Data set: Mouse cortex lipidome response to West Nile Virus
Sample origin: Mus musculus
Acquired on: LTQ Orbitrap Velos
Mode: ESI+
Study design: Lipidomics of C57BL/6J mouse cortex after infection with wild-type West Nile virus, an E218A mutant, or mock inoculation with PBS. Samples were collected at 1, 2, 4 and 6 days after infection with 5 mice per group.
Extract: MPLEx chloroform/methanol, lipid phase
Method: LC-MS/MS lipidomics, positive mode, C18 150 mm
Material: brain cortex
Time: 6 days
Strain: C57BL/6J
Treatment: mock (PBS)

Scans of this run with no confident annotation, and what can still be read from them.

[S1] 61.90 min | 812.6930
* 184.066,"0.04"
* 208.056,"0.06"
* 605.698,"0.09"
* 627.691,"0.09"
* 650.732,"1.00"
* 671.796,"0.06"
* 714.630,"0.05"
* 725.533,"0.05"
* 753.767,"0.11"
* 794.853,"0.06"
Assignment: The ion is C48H94NO8+. This scan alone may not settle the call.

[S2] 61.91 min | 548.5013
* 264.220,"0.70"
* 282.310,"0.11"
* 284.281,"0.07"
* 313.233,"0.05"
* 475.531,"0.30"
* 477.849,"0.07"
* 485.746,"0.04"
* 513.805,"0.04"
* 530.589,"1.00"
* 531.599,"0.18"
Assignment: Ion formula probably C35H66NO3+. This scan alone may not settle the call. Some main peaks are unassigned, so the spectrum may be mixed.

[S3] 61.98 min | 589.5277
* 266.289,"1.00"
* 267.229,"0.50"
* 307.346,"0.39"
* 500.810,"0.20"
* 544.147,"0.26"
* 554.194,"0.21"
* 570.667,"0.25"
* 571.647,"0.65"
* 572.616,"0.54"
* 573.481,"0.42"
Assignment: Ion formula probably C37H69N2O3+. This ion alone may not settle the call.

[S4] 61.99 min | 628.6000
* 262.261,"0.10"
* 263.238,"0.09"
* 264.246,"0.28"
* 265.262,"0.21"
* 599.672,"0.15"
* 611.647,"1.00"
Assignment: The ion is C42H78NO2+. This scan alone may not settle the call. Some main peaks are unassigned, so the spectrum may be mixed.

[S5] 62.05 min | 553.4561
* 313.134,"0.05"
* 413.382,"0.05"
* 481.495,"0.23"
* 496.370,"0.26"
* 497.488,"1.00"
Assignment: Ion formula probably C35H62NaO3+. This ion alone may not settle the call.

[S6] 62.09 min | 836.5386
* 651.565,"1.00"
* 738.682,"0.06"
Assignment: The ion is C46H79NO10P+. This scan alone may not settle the call.

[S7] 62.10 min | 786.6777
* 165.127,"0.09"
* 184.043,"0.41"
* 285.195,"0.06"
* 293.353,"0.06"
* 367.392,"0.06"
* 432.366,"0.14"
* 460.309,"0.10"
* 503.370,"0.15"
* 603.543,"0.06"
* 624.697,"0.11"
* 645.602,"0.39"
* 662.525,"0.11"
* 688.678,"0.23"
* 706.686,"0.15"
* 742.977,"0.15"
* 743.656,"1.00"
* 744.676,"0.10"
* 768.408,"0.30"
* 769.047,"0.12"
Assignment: Ion formula probably C46H92NO8+. This scan alone may not settle the call.

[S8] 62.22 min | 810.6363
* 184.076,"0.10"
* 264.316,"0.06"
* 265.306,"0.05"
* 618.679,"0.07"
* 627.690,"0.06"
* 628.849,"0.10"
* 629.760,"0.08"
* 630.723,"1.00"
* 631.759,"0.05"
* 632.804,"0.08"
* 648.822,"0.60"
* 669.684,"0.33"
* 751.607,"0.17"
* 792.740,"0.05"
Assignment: Ion formula probably C47H89NO7P+. This scan alone may not settle the call. Some main peaks are unassigned, so the spectrum may be mixed.

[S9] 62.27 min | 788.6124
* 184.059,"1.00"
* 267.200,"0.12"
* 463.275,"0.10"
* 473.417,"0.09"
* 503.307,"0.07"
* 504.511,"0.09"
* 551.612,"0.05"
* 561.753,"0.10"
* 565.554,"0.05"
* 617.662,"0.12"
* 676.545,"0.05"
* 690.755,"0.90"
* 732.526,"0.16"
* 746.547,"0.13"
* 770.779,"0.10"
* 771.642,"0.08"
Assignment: Tentatively the lipid PC 36:1 (C44H86NO8P, [M+H]+).

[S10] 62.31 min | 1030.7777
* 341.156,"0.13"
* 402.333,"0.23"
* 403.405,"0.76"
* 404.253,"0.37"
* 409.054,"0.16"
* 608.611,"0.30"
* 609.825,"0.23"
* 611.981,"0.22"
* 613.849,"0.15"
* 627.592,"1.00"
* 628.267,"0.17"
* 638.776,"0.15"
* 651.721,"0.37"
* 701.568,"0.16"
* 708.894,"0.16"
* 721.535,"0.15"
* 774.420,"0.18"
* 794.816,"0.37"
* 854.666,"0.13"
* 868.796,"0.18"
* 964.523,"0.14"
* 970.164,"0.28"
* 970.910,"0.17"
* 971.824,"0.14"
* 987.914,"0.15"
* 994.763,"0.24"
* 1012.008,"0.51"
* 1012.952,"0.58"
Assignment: Ion formula probably C61H109NO9P+. This scan alone may not settle the call.

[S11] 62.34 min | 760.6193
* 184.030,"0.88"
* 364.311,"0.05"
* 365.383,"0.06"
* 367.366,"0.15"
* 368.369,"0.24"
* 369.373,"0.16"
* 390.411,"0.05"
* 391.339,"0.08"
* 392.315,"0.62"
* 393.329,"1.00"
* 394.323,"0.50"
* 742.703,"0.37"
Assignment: Ion formula probably C43H87NO7P+. (p = 0.74).
Assigned peaks: m/z 392.315 C24H42NO3+ | m/z 369.373 C24H49O2+

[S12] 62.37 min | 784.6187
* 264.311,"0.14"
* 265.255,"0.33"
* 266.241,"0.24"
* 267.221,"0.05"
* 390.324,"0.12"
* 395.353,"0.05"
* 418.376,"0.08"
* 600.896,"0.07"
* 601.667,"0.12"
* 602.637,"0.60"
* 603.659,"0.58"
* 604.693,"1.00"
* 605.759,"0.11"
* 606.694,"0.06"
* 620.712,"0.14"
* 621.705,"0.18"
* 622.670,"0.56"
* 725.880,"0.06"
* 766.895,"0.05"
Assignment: Ion formula probably C45H87NO7P+. Some main peaks are unassigned, so the spectrum may be mixed.

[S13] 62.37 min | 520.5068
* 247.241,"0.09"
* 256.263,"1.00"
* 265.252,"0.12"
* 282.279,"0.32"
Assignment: [M+H]+ of C34H65NO2; a weak lead is N-hexadecanoyloctadec-9-enamide, CCCCCCCCC=CCCCCCCCC(=O)NC(=O)CCCCCCCCCCCCCCC or something close to it. Class: Fatty Acyls. (p = 0.61).
Assigned peaks: m/z 282.279 C18H36NO+ | m/z 265.252 C18H33O+ | m/z 256.263 C16H34NO+ | m/z 247.241 C18H31+
Candidates for C34H65NO2 [M+H]+, with the chance of each: N-hexadecanoyloctadec-9-enamide, CCCCCCCCC=CCCCCCCCC(=O)NC(=O)CCCCCCCCCCCCCCC, p=61% | not listed, p=39%

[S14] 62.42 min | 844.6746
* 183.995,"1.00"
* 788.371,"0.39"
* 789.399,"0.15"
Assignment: Likely formula C48H94NO8P ([M+H]+, ion C48H95NO8P+). This scan alone may not settle the call. (p = 0.75)

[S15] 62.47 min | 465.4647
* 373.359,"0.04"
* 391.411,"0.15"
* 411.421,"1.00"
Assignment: Ion formula probably C31H61O2+. This ion alone may not settle the call.

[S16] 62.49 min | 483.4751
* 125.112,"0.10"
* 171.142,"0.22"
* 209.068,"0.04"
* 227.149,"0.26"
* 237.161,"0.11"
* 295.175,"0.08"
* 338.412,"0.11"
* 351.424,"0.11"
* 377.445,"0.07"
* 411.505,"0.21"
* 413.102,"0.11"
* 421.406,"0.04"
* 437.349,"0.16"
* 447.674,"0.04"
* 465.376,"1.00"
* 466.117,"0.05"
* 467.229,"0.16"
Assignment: Ion formula probably C31H63O3+. This scan alone may not settle the call.

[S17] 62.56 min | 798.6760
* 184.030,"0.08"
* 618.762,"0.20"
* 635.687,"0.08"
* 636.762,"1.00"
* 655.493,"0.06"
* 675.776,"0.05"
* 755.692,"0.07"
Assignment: The ion is C47H92NO8+. This scan alone may not settle the call. Some main peaks are unassigned, so the spectrum may be mixed.

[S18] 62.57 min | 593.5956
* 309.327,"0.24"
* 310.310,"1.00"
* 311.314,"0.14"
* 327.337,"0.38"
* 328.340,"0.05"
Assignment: Likely CCCCCCCCCCCCCCCCCC(=O)NCCNC(=O)CCCCCCCCCCCCCCCCC or a close isomer (C38H76N2O2, [M+H]+). Class: Fatty Acyls. (p = 0.75).
Assigned peaks: m/z 327.337 C20H43N2O+ | m/z 310.310 C20H40NO+ | m/z 309.327 C20H41N2+
Candidates for C38H76N2O2 [M+H]+, with the chance of each: CCCCCCCCCCCCCCCCCC(=O)NCCNC(=O)CCCCCCCCCCCCCCCCC, p=75% | not listed, p=25%

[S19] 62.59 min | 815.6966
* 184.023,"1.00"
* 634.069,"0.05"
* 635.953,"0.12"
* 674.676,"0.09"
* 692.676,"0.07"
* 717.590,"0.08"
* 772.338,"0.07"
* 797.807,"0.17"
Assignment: Ion formula probably C47H96N2O6P+.
